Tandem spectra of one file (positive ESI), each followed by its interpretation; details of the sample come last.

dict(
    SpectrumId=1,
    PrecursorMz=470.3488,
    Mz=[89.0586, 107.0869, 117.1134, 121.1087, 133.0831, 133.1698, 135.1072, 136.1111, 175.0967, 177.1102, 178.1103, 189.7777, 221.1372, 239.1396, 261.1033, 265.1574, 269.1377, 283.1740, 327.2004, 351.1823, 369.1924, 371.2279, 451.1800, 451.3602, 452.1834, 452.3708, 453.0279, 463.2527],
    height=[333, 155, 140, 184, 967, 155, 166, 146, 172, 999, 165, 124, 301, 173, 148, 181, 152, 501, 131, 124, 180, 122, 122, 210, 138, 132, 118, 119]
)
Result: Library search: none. No confident formula. Small ions: 136.1111 C9H14N+, 117.1134 C4H13N4+, 89.0586 C4H9O2+. It comes off at 436 s.

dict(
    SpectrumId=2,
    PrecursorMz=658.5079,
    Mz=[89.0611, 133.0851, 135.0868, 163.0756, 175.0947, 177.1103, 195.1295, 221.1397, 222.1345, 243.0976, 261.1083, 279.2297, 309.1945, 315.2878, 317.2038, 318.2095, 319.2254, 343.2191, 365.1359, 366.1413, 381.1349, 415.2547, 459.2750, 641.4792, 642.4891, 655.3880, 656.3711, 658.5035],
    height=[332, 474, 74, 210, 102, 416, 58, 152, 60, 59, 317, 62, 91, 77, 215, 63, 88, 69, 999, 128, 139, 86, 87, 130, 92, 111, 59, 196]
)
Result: Likely formula C33H68O11 ([M+NH4]+, ion C33H72NO11+). Much of the strong signal is not assigned to this ion. It comes off at 437 s.

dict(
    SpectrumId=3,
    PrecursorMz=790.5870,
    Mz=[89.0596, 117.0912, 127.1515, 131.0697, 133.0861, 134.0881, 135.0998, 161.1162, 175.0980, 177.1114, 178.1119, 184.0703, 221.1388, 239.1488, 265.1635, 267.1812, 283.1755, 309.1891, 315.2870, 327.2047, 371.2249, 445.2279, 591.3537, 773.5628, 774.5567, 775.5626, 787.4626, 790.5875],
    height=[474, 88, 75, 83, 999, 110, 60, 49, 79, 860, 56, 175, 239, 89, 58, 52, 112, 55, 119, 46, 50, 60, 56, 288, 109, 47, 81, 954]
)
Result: Best ion formula, uncertain: C39H84NO14+. It comes off at 438 s.
Peak formulas, by exact mass: 89.0596 C4H9O2+ | 117.0912 C6H13O2+ | 131.0697 C6H11O3+ | 133.0861 C6H13O3+ | 161.1162 C8H17O3+ | 177.1114 C8H17O4+ | 221.1388 C10H21O5+ | 239.1488 C10H23O6+ | 265.1635 C12H25O6+ | 283.1755 C12H27O7+ | 309.1891 C14H29O7+ | 315.2870 C19H39O3+ | 371.2249 C16H35O9+ | 773.5628 C39H81O14+ loss of NH3 | 774.5567 C38H80NO14+ loss of CH4 | 790.5875 C39H84NO14+ (precursor)
Structure candidates for C39H80O14 [M+NH4]+, most likely first: CCCCCCCCCCCCCOCCOCCOCCOCCOCCOCCOCCOCCOCCOCCOCCOCCOCCO 0.22 | CC(C)CCCCCCCCCCOCCOCCOCCOCCOCCOCCOCCOCCOCCOCCOCCOCCOCCO 0.04 | other 0.74

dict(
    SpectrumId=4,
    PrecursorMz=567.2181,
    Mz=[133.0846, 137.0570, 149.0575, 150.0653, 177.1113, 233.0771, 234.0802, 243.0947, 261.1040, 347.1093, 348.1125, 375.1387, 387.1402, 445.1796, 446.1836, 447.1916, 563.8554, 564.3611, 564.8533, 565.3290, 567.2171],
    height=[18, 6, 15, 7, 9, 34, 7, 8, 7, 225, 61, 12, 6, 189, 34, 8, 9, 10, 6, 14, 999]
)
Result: Likely formula C29H36O10 ([M+Na]+, ion C29H36NaO10+). It comes off at 441 s.

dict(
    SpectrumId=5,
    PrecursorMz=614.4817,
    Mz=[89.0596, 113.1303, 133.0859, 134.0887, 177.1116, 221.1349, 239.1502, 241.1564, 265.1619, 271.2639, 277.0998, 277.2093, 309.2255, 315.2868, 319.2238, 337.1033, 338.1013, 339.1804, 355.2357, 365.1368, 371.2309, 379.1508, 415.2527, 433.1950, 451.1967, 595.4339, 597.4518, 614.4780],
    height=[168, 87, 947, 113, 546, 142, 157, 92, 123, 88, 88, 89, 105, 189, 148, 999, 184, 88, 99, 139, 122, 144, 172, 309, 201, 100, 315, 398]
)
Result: Likely formula C31H64O10 ([M+NH4]+, ion C31H68NO10+). It comes off at 441 s.

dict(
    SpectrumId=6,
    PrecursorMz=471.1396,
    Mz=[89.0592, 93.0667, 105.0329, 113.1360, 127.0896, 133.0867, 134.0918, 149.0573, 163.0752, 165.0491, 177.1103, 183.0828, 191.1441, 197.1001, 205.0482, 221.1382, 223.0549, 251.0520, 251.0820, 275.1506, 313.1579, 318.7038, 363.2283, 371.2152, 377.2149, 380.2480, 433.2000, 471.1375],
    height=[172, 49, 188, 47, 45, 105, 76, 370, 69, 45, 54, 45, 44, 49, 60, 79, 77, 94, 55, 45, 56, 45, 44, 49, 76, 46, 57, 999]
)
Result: Best ion formula, uncertain: C23H28KO8+. A better scan would help confirm this. It comes off at 441 s.

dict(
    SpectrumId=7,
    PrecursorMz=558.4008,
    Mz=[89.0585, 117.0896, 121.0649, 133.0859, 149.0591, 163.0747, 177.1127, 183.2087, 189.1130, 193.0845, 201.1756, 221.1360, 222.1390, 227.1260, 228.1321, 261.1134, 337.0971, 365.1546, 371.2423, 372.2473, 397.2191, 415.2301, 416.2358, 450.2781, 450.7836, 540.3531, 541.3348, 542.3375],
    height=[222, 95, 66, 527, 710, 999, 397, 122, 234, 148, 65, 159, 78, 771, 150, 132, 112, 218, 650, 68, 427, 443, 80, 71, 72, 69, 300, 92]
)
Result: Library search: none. No confident formula. Small ions: 133.0859 C6H13O3+, 121.0649 C8H9O+. It comes off at 442 s.

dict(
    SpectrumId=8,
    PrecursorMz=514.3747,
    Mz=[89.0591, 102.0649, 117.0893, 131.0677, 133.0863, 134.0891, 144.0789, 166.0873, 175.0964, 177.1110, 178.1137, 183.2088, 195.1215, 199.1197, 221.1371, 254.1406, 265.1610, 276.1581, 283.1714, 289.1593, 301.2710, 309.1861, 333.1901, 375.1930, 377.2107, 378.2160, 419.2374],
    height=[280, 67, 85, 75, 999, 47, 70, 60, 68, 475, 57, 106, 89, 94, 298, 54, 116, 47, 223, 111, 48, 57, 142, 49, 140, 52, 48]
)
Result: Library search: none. No confident formula. Small ions: 133.0863 C6H13O3+, 89.0591 C4H9O2+. It comes off at 442 s.

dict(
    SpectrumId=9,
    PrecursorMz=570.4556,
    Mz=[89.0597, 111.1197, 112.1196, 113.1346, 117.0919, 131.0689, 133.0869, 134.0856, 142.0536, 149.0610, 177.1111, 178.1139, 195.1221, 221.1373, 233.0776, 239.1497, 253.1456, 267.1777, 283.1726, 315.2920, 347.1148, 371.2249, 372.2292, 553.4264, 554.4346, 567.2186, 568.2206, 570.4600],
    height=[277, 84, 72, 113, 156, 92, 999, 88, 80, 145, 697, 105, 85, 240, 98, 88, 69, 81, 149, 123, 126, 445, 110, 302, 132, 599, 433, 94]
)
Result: Best ion formula, uncertain: C29H64NO9+. A better scan would help confirm this. It comes off at 446 s.

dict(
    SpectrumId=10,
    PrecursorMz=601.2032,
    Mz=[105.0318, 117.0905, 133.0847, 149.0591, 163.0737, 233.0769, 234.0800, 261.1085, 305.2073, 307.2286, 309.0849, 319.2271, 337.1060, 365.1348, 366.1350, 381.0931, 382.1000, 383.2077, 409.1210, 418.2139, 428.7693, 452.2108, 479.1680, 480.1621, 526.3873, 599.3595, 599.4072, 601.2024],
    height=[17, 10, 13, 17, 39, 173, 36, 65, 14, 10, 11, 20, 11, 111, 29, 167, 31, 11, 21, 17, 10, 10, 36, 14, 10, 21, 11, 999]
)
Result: Best ion formula, uncertain: C32H34NaO10+. A better scan would help confirm this. It comes off at 446 s.
Peak formulas, by exact mass: 105.0318 C5H6NaO+ | 117.0905 C6H13O2+ | 133.0847 C6H13O3+ | 149.0591 C9H9O2+ | 233.0769 C11H14NaO4+ | 261.1085 C13H18NaO4+ | 337.1060 C20H17O5+ | 365.1348 C20H22NaO5+ | 381.0931 C19H18NaO7+ | 382.1000 C19H19NaO7+• | 601.2024 C32H34NaO10+ (precursor)

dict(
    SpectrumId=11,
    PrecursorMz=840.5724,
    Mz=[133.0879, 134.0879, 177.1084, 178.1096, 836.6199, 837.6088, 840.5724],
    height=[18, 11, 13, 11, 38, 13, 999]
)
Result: Best ion formula, uncertain: C46H83NO10P+. A better scan would help confirm this. It comes off at 448 s.

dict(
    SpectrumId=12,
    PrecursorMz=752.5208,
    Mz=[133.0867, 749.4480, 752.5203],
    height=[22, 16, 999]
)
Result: Best ion formula, uncertain: C42H75NO8P+. A better scan would help confirm this. It comes off at 449 s.

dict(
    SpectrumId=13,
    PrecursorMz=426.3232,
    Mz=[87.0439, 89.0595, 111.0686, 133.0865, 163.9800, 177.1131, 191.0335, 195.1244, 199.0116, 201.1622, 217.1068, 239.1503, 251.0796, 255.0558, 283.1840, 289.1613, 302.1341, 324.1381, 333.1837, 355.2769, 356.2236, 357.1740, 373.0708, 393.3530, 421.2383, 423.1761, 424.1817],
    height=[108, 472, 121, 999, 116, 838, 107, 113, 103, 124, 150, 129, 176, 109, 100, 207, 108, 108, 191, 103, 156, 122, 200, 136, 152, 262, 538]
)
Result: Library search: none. No confident formula. Small ions: 89.0595 C4H9O2+, 87.0439 C4H7O2+. It comes off at 450 s.

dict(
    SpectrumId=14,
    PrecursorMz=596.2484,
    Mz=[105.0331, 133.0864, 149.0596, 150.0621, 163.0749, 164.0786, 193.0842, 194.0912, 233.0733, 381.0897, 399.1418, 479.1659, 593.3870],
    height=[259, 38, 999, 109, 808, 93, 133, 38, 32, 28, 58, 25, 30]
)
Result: Likely formula C32H34O10 ([M+NH4]+, ion C32H38NO10+). It comes off at 451 s.
Peak formulas, by exact mass: 105.0331 C7H5O+ | 149.0596 C9H9O2+ | 163.0749 C10H11O2+ | 399.1418 C22H23O7+

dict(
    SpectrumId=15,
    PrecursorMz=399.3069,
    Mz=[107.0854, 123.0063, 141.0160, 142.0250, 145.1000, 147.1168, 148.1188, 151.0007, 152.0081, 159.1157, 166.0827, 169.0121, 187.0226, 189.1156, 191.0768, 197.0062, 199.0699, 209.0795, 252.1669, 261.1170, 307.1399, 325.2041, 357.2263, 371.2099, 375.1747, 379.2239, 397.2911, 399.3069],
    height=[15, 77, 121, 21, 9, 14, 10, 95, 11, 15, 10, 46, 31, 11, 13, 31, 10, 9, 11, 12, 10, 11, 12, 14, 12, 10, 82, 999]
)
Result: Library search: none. No confident formula. Small ions: 159.1157 C12H15+, 147.1168 C11H15+, 145.1000 C11H13+, 107.0854 C8H11+. It comes off at 453 s.

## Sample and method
Sample origin: Homo sapiens
Instrument: maXis
Study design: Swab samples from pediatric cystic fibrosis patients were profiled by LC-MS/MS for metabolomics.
Clinical group: pediatric cystic fibrosis
Method: maXis LC-MS/MS
Title: Pediatric CF samples
